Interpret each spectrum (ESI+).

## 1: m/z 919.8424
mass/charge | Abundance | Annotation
95.0854 | 231 | C7H11+
109.1012 | 147 | C8H13+
265.2504 | 159 | 
591.5393 | 215 | 
592.5381 | 419 | 
604.5402 | 267 | 
619.5664 | 367 | C40H75O4+
620.5705 | 999 | 
631.5666 | 276 | C41H75O4+
632.5723 | 351 | 
Best ion formula, uncertain: C57H111N2O6+. Another ion of the same compound would help confirm this. It comes off at 28.9 min.

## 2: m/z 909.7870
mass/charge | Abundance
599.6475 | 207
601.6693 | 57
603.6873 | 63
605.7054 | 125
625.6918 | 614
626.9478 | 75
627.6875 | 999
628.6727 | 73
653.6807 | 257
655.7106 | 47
The ion is C57H106NaO6+. This scan alone may not settle the call. It comes off at 28.9 min.

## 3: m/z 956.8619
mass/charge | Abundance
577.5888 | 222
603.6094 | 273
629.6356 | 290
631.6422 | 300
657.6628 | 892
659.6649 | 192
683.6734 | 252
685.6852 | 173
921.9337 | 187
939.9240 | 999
Best ion formula, uncertain: C61H114NO6+. It comes off at 28.9 min.

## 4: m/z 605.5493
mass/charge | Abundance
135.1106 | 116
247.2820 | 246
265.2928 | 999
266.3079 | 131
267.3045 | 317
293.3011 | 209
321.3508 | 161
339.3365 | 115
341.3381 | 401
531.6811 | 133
Best ion formula, uncertain: C39H73O4+. It comes off at 28.9 min.

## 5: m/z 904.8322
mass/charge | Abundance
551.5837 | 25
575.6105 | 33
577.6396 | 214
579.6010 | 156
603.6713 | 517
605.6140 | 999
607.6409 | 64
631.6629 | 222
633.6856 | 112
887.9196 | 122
Best ion formula, uncertain: C57H110NO6+. It comes off at 29.0 min.

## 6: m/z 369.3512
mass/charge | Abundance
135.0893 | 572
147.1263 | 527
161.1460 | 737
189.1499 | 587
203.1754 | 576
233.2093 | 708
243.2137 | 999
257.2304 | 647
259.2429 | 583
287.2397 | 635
Best ion formula, uncertain: C27H45+. This scan alone may not settle the call. Some main peaks are unassigned, so the spectrum may be mixed. It comes off at 29.0 min.

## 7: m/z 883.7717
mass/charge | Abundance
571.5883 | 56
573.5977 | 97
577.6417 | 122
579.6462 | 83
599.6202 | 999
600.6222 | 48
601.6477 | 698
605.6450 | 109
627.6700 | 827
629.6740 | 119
The ion is C55H104NaO6+. This scan alone may not settle the call. It comes off at 29.0 min.

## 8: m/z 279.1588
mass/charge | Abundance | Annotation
115.9851 | 28 | 
146.9194 | 23 | 
149.0236 | 999 | C8H5O3+
156.1056 | 28 | 
195.9595 | 34 | 
279.1563 | 107 | precursor
Likely formula C16H22O4 ([M+H]+, ion C16H23O4+). It comes off at 29.0 min.
Possible structures for C16H22O4 [M+H]+ (probability): Dibutyl phthalate, CCCCOC(=O)c1ccccc1C(=O)OCCCC 0.27; Diisobutyl phthalate, CC(C)COC(=O)c1ccccc1C(=O)OCC(C)C 0.08; Octyl hydrogen phthalate, CCCCCCCCOC(=O)c1ccccc1C(=O)O 0.07; not listed 0.58

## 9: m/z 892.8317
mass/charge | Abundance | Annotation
565.6301 | 159 | C39H81O+
577.6268 | 395 | 
579.6636 | 40 | 
591.6879 | 705 | 
593.6600 | 999 | C41H85O+
605.6595 | 671 | C42H85O+
619.6791 | 456 | 
621.6967 | 34 | 
875.9272 | 118 | 
Likely formula C56H106O6 ([M+NH4]+, ion C56H110NO6+). This scan alone may not settle the call. It comes off at 29.0 min.

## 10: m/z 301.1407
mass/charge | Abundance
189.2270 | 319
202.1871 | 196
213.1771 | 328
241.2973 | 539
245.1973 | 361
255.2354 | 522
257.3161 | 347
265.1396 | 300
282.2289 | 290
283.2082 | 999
The ion is C16H22NaO4+. Another ion of the same compound would help confirm this. Some main peaks are unassigned, so the spectrum may be mixed. It comes off at 29.1 min.

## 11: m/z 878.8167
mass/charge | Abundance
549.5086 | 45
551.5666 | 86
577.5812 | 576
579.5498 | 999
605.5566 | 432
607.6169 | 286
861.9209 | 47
Best ion formula, uncertain: C55H108NO6+. This scan alone may not settle the call. It comes off at 29.1 min.

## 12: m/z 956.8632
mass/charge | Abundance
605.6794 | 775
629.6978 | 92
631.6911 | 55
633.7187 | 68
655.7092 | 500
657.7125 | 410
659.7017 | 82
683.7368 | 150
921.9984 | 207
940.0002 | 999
Best ion formula, uncertain: C61H114NO6+. This scan alone may not settle the call. It comes off at 29.1 min.

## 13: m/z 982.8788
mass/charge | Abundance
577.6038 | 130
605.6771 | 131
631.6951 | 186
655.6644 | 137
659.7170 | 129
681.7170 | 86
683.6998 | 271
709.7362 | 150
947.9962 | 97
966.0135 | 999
Best ion formula, uncertain: C63H116NO6+. It comes off at 29.1 min.

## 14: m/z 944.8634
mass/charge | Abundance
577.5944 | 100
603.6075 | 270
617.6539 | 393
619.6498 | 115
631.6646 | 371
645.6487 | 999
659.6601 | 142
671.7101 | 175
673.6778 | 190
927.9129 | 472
Best ion formula, uncertain: C60H114NO6+. It comes off at 29.1 min.

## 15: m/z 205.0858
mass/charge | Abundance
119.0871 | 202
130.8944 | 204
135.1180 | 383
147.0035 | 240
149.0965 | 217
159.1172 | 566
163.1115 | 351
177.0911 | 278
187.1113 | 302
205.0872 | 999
Best ion formula, uncertain: C12H13O3+. This scan alone may not settle the call. It comes off at 29.1 min.

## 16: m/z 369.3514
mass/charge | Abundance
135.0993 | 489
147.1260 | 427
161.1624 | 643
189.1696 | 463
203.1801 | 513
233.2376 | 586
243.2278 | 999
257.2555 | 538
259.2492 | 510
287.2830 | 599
Best ion formula, uncertain: C27H45+. This scan alone may not settle the call. Some main peaks are unassigned, so the spectrum may be mixed. It comes off at 29.1 min.

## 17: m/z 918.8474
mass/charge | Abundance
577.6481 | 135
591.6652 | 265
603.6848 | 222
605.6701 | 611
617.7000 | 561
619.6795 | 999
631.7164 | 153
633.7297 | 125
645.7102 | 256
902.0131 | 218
Best ion formula, uncertain: C58H112NO6+. It comes off at 29.2 min.

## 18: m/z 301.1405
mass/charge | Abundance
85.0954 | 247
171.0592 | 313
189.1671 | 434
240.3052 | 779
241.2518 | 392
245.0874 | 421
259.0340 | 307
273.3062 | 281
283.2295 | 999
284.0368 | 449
The ion is C16H22NaO4+. Another ion of the same compound would help confirm this. Some main peaks are unassigned, so the spectrum may be mixed. It comes off at 29.2 min.

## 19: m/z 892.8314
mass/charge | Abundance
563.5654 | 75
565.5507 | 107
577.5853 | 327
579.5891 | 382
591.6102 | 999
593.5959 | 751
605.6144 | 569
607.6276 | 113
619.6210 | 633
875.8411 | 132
Best ion formula, uncertain: C56H110NO6+. It comes off at 29.2 min.

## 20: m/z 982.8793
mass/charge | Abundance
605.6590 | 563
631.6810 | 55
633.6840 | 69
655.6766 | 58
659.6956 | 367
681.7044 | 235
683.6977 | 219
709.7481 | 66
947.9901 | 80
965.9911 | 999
The ion is C63H116NO6+. It comes off at 29.2 min.

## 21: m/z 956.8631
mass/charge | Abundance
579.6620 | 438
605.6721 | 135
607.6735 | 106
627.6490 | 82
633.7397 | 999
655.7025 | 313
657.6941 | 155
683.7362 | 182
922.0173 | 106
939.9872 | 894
Best ion formula, uncertain: C61H114NO6+. It comes off at 29.3 min.

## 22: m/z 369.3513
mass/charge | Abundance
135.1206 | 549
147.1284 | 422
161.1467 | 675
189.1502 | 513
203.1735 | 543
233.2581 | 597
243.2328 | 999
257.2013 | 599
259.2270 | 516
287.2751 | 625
The ion is C27H45+. This scan alone may not settle the call. Some main peaks are unassigned, so the spectrum may be mixed. It comes off at 29.3 min.

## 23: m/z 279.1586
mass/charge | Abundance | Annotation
149.0235 | 999 | C8H5O3+
229.9982 | 33 | 
279.1553 | 104 | 
Likely formula C16H22O4 ([M+H]+, ion C16H23O4+). Likely class: Benzene and substituted derivatives. This scan alone may not settle the call. It comes off at 29.3 min.
Possible structures for C16H22O4 [M+H]+ (probability): Dibutyl phthalate, CCCCOC(=O)c1ccccc1C(=O)OCCCC 0.25; Octyl hydrogen phthalate, CCCCCCCCOC(=O)c1ccccc1C(=O)O 0.07; Diisobutyl phthalate, CC(C)COC(=O)c1ccccc1C(=O)OCC(C)C 0.06; not listed 0.62

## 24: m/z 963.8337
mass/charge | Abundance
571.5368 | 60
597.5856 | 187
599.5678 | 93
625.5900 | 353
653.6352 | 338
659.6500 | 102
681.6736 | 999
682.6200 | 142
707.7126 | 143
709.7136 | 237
Best ion formula, uncertain: C61H112NaO6+. This scan alone may not settle the call. It comes off at 29.4 min.

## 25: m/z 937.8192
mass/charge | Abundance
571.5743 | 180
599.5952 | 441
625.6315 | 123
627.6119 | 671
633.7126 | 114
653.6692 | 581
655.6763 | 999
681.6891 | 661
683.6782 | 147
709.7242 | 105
The ion is C59H110NaO6+. This scan alone may not settle the call. It comes off at 29.4 min.

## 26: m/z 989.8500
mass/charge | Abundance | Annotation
597.4868 | 30 | 
603.5355 | 40 | C39H71O4+
625.5175 | 48 | C39H70NaO4+
685.6141 | 92 | C45H81O4+
686.6174 | 33 | 
707.5960 | 131 | 
708.6004 | 50 | 
709.6116 | 24 | 
735.6271 | 25 | C47H84NaO4+
989.8525 | 999 | precursor
Likely formula C63H114O6 ([M+Na]+, ion C63H114NaO6+). Likely class: Glycerolipids. It comes off at 29.4 min.

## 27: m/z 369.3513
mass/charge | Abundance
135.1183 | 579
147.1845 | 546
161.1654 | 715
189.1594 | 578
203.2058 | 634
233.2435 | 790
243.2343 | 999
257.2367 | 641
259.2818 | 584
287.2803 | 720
Best ion formula, uncertain: C27H45+. This scan alone may not settle the call. Some main peaks are unassigned, so the spectrum may be mixed. It comes off at 29.5 min.

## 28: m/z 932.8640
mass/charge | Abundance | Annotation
549.5251 | 109 | C36H69O3+
577.5573 | 341 | C38H73O3+
603.5991 | 230 | 
605.5947 | 509 | 
631.6743 | 434 | C44H87O+
633.6196 | 999 | C42H81O3+
659.6445 | 384 | 
661.6569 | 151 | 
687.6752 | 42 | 
915.8727 | 237 | 
Best ion formula, uncertain: C59H114NO6+. It comes off at 29.5 min.

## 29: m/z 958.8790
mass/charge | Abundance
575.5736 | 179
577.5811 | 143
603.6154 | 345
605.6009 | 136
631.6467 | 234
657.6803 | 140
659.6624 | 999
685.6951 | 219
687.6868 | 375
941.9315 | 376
Best ion formula, uncertain: C61H116NO6+. It comes off at 29.5 min.

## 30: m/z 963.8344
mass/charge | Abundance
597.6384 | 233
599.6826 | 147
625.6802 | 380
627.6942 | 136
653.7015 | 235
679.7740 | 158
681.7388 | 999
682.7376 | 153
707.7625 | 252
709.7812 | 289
Best ion formula, uncertain: C61H112NaO6+. This scan alone may not settle the call. It comes off at 29.5 min.

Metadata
Species: Homo sapiens
MS platform: LTQ Orbitrap Velos
Extract: chloroform/methanol lipid phase (MPLEx)
Material: hepatocarcinoma cell line cells
Time: 48 h
Method: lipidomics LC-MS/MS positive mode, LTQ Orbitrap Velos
Treatment: Ebola virus infection
Data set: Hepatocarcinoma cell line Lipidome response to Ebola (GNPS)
Tags: omics, lipidomics, Ebola
Repository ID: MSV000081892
